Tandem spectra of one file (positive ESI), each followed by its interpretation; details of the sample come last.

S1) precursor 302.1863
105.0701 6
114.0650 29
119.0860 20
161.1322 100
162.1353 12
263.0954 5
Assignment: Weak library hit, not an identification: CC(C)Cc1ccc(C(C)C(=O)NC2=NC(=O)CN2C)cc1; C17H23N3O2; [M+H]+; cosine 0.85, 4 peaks. Candidate ion formulas, none certain: C17H24N3O2+, score 0.21. Fragments with one fitting formula: 161.1322 C12H17+, 119.0860 C9H11+, 105.0701 C8H9+. Retention 5.8 min.

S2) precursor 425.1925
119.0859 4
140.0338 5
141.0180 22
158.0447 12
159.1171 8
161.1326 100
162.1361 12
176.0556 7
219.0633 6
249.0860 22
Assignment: Fragments with one fitting formula: 161.1326 C12H17+, 159.1171 C12H15+, 140.0338 C6H6NO3+. Retention 4.7 min.

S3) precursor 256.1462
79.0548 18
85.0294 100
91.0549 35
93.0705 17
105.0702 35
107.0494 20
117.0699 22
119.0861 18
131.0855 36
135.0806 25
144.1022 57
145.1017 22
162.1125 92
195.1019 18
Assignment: Fragments with one fitting formula: 145.1017 C11H13+, 135.0806 C9H11O+, 131.0855 C10H11+, 119.0861 C9H11+, 117.0699 C9H9+, 107.0494 C7H7O+, 105.0702 C8H9+, 93.0705 C7H9+, 91.0549 C7H7+, 79.0548 C6H7+. Possible markers: 91.0549 (benzyl or tropylium). Retention 4.3 min.

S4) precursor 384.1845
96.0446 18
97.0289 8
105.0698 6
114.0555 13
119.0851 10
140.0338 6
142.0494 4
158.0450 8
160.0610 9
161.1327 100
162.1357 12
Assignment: Candidate ion formulas, none certain: C19H30NO5S+, score 0.30. Fragments with one fitting formula: 161.1327 C12H17+, 140.0338 C6H6NO3+, 119.0851 C9H11+, 114.0555 C5H8NO2+, 105.0698 C8H9+, 97.0289 C5H5O2+, 96.0446 C5H6NO+. Retention 4.4 min.

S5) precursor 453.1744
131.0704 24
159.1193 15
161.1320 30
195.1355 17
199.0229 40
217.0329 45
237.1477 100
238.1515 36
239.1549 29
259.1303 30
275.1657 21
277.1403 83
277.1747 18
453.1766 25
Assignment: Fragments with one fitting formula: 161.1320 C12H17+, 131.0704 C6H11O3+. Retention 4.6 min.

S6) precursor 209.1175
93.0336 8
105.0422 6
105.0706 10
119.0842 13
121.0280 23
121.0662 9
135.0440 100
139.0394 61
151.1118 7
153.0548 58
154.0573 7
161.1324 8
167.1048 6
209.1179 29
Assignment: Likely formula C12H16O3 ([M+H]+, ion C12H17O3+). Retention 4.7 min.
Peak formulas, by exact mass: 209.1179 C12H17O3+ precursor | 153.0548 C8H9O3+ (C4H8 lost) | 151.1118 C10H15O+ (C2H2O2 lost) | 139.0394 C7H7O3+ (C5H10 lost) | 135.0440 C8H7O2+ (C4H10O lost) | 121.0280 C7H5O2+ (C5H12O lost) | 105.0706 C8H9+ | 93.0336 C6H5O+

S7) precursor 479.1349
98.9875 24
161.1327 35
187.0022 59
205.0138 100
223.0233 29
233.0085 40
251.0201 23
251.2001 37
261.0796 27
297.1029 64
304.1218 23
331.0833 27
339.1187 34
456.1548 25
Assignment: Fragments with one fitting formula: 161.1327 C12H17+. Retention 4.7 min.

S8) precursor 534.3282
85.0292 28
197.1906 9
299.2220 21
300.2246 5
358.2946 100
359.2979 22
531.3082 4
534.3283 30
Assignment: Precursor loses C6H8O6 to 358.2946. Fragments with one fitting formula: 85.0292 C4H5O2+. Retention 5.3 min.

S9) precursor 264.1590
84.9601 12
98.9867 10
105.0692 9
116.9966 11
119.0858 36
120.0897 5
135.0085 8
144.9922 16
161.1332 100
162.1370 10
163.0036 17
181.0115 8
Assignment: Ion formula probably C15H22NO3+. Retention 5.1 min.
Peak formulas, by exact mass: 161.1332 C12H17+ | 119.0858 C9H11+ | 105.0692 C8H9+

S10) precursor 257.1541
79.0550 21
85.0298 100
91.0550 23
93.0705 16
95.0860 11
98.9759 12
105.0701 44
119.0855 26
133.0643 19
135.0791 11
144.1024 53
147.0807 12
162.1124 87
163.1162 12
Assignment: Fragments with one fitting formula: 119.0855 C9H11+, 105.0701 C8H9+, 95.0860 C7H11+, 93.0705 C7H9+, 91.0550 C7H7+, 79.0550 C6H7+. Possible markers: 91.0550 (benzyl or tropylium). Retention 4.6 min.

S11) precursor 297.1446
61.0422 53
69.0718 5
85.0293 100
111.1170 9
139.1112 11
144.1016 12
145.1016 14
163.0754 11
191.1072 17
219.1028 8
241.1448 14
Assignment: Fragments with one fitting formula: 145.1016 C11H13+, 111.1170 C8H15+, 85.0293 C4H5O2+. Retention 4.0 min.

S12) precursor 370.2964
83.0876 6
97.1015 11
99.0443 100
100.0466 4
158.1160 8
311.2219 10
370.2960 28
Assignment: Candidate ion formulas, none certain: C21H40NO4+, score 0.60. If C21H40NO4+: assigned ions: 311.2219 C18H31O4+, 99.0443 C5H7O2+, 97.1015 C7H13+. Precursor loses C3H9N to 311.2219. Retention 6.1 min.

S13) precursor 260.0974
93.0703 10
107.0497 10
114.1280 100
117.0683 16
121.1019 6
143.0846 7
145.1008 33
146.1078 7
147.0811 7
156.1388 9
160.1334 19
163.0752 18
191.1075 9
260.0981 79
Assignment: Fragments with one fitting formula: 156.1388 C9H18NO+, 121.1019 C9H13+, 114.1280 C7H16N+, 107.0497 C7H7O+, 93.0703 C7H9+. Retention 4.1 min.

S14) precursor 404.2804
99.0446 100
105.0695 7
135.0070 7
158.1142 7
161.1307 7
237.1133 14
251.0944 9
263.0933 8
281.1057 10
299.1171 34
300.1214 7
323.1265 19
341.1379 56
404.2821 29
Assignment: Fragments with one fitting formula: 105.0695 C8H9+, 99.0446 C5H7O2+. Retention 5.9 min.

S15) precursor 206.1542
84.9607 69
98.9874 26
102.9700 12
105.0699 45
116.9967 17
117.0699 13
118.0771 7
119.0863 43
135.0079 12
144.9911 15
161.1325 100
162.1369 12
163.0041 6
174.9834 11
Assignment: Ion formula probably C13H20NO+. Retention 5.2 min.
Peak formulas, by exact mass: 161.1325 C12H17+ (CH3NO lost) | 119.0863 C9H11+ (C4H9NO lost) | 117.0699 C9H9+ (C4H11NO lost) | 105.0699 C8H9+

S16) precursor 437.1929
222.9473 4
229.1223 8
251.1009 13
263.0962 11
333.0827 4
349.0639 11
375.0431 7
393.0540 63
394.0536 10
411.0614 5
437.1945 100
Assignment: Ion formula probably C24H30NaO6+. Another ion of the same compound would help confirm this. Some main peaks are unassigned, so the spectrum may be mixed. Retention 5.9 min.

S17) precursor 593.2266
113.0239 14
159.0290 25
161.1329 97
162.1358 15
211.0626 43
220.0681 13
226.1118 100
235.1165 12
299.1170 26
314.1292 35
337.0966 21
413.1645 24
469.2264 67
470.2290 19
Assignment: Precursor loses C6H12O6 to 413.1645. Fragments with one fitting formula: 161.1329 C12H17+, 113.0239 C5H5O3+. Retention 4.9 min.

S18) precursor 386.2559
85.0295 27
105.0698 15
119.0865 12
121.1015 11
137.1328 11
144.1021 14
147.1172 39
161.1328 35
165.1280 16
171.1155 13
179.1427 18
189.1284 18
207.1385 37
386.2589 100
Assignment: Fragments with one fitting formula: 165.1280 C11H17O+, 161.1328 C12H17+, 147.1172 C11H15+, 144.1021 C7H14NO2+, 137.1328 C10H17+, 121.1015 C9H13+, 119.0865 C9H11+, 105.0698 C8H9+. Retention 4.1 min.

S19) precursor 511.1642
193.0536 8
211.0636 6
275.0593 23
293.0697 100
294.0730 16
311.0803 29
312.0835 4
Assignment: Candidate ion formulas, none certain: C25H27N4O6S+, score 0.10. Retention 4.0 min.

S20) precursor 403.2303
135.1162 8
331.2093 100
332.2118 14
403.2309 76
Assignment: Likely formula C18H36O8 ([M+Na]+, ion C18H36NaO8+). Retention 4.2 min.
Peak formulas, by exact mass: 403.2309 C18H36NaO8+ precursor | 331.2093 C15H32NaO6+ (C3H4O2 lost) | 135.1162 C10H15+
Possible structures for C18H36O8 [M+Na]+ (probability): CC(O)COC(C)COC(C)COC(C)COC(C)COCCC(=O)O, p=0.30 | CCC(C)COCCOCCOCCOCCOCCOCCC(=O)O, p=0.12 | CC(O)COC(C)COC(C)COC(C)COC(C)COC(C)C(=O)O (in silico), p=0.03 | other, p=0.55

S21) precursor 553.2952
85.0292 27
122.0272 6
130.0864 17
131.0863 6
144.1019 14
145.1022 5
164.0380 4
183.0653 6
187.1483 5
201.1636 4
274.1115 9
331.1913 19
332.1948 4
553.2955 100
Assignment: Fragments with one fitting formula: 131.0863 C10H11+, 130.0864 C6H12NO2+, 85.0292 C4H5O2+. Retention 4.9 min.

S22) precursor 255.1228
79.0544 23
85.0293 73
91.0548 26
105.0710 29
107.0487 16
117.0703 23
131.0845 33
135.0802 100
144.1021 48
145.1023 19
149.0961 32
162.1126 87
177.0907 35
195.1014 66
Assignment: Likely formula C13H18O5 ([M+H]+, ion C13H19O5+). Retention 4.3 min.
Peak formulas, by exact mass: 195.1014 C11H15O3+ (C2H4O2 lost) | 177.0907 C11H13O2+ (C2H6O3 lost) | 149.0961 C10H13O+ | 135.0802 C9H11O+ | 117.0703 C9H9+ | 107.0487 C7H7O+ | 91.0548 C7H7+ | 85.0293 C4H5O2+ | 79.0544 C6H7+
Possible structures for C13H18O5 [M+H]+ (probability): Trichocladinol A, CC(=O)OCC12C(C)C=CC3OC(C)(OC31)C2O, p=0.14 | other, p=0.86

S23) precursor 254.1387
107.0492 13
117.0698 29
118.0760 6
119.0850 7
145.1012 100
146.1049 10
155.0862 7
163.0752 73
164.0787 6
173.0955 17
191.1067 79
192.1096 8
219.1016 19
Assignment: Likely Ibuprofen carboxy acid, CC(Cc1ccc(C(C)C(=O)O)cc1)C(=O)O (C13H16O4, [M+NH4]+). Class: Phenylpropanoic acids. Retention 4.0 min.
Peak formulas, by exact mass: 219.1016 C13H15O3+ (H2O + NH3 lost) | 191.1067 C12H15O2+ (CH5NO2 lost) | 173.0955 C12H13O+ (CH7NO3 lost) | 163.0752 C10H11O2+ (C3H9NO2 lost) | 155.0862 C12H11+ (CH9NO4 lost) | 145.1012 C11H13+ | 119.0850 C9H11+ | 117.0698 C9H9+ | 107.0492 C7H7O+
Possible structures for C13H16O4 [M+NH4]+ (probability): Ibuprofen carboxy acid, CC(Cc1ccc(C(C)C(=O)O)cc1)C(=O)O, p=0.84 | 2-[3-(1-carboxyethyl)-5-methylphenyl]propanoic acid, Cc1cc(C(C)C(=O)O)cc(C(C)C(=O)O)c1, p=0.04 | other, p=0.12

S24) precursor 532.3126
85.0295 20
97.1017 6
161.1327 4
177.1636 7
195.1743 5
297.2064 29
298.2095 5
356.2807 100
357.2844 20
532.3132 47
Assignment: Ion formula probably C26H46NO10+. Retention 5.1 min.
Peak formulas, by exact mass: 532.3132 C26H46NO10+ precursor | 356.2807 C20H38NO4+ | 297.2064 C17H29O4+ | 195.1743 C13H23O+ | 177.1636 C13H21+ | 161.1327 C12H17+ | 97.1017 C7H13+

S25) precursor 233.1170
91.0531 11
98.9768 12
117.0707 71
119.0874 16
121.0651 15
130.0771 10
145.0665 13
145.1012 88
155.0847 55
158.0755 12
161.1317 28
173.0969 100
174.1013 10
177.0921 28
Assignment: Likely formula C14H16O3 ([M+H]+, ion C14H17O3+). Retention 4.8 min.
Peak formulas, by exact mass: 173.0969 C12H13O+ (C2H4O2 lost) | 161.1317 C12H17+ (C2O3 lost) | 155.0847 C12H11+ (C2H6O3 lost) | 145.1012 C11H13+ (C3H4O3 lost) | 121.0651 C8H9O+ | 117.0707 C9H9+

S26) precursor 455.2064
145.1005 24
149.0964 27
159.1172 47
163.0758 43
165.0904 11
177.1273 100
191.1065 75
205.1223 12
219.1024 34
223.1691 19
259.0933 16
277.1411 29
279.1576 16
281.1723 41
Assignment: Ion formula probably C26H31O7+. Retention 4.1 min.
Peak formulas, by exact mass: 223.1691 C14H23O2+ | 219.1024 C13H15O3+ | 205.1223 C13H17O2+ | 191.1065 C12H15O2+ | 177.1273 C12H17O+ | 165.0904 C10H13O2+ | 163.0758 C10H11O2+ | 159.1172 C12H15+ | 149.0964 C10H13O+ | 145.1005 C11H13+

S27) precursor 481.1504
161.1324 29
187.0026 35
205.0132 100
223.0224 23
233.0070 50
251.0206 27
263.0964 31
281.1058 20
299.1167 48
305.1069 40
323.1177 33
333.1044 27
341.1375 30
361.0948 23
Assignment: Likely metal adduct ion. Retention 5.0 min.

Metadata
Organism: Homo sapiens
Instrument: impact
Study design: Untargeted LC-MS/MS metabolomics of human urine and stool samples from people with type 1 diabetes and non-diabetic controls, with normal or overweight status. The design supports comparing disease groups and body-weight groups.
Sample: material: Urine; method: C18 RP-UHPLC, positive mode, Bruker Maxis Impact; clinical group: non-type 1 diabetes
Dataset: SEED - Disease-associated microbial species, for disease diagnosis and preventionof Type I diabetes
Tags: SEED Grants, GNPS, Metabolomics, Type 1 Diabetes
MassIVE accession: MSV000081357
